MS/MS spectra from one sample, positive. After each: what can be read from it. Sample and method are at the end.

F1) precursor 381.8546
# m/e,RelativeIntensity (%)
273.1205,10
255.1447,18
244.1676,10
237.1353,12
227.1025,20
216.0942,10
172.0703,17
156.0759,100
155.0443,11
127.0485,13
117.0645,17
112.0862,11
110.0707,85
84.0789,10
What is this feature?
Fragments with one fitting formula: 84.0789 C5H10N+. Observed at 2.9 min.

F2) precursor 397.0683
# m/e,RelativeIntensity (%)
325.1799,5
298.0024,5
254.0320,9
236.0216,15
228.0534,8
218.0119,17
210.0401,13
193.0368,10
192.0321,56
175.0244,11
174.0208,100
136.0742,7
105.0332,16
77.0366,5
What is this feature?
Tentative formulas, best first: C16H17N2O8S+ (score 0.31, explains 93%). Observed at 2.8 min.

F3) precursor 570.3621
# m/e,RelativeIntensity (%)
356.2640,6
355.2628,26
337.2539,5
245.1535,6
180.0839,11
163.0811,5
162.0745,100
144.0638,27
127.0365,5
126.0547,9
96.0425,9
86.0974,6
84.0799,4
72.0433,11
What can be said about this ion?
Fragments with one fitting formula: 72.0433 C3H6NO+. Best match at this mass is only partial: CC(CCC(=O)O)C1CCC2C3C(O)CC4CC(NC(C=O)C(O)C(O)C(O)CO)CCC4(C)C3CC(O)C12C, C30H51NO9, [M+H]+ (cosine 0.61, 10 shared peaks). Observed at 4.2 min.

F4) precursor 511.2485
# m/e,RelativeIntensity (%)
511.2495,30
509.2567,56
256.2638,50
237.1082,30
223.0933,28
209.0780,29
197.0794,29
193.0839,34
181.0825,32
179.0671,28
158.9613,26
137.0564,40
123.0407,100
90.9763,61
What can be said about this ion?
Unassigned. Observed at 12.9 min.

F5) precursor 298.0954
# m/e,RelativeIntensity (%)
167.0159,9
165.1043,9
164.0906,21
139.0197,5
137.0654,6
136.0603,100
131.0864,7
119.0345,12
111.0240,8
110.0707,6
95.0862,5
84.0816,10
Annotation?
Fragments with one fitting formula: 95.0862 C7H11+, 84.0816 C5H10N+. Observed at 2.6 min.

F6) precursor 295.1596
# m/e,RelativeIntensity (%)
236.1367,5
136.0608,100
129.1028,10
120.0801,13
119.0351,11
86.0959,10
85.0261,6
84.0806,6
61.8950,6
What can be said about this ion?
Fragments with one fitting formula: 120.0801 C8H10N+, 86.0959 C5H12N+, 84.0806 C5H10N+. Tentative formulas, best first: C10H23N4O6+ (score 0.17, explains 83%). Observed at 2.7 min.

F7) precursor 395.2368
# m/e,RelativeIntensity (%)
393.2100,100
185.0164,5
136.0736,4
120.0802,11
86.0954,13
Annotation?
Fragments with one fitting formula: 120.0802 C8H10N+, 86.0954 C5H12N+. Observed at 3.1 min.

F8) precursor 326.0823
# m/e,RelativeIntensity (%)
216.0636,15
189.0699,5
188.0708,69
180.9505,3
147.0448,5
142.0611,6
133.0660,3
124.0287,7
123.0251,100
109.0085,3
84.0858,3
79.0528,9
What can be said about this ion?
Tentative composition C18H16NO3S+. Observed at 4.7 min.
Assigned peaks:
216.0636: C12H10NO3+
189.0699: C15H9+
188.0708: C11H10NO2+
123.0251: C7H7S+
79.0528: C6H7+

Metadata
Organism: Homo sapiens
Instrument: maXis
Clinical group: Crohn's disease
Material: feces
Dataset: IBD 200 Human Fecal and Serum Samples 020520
Tags: human, fecal, IBD
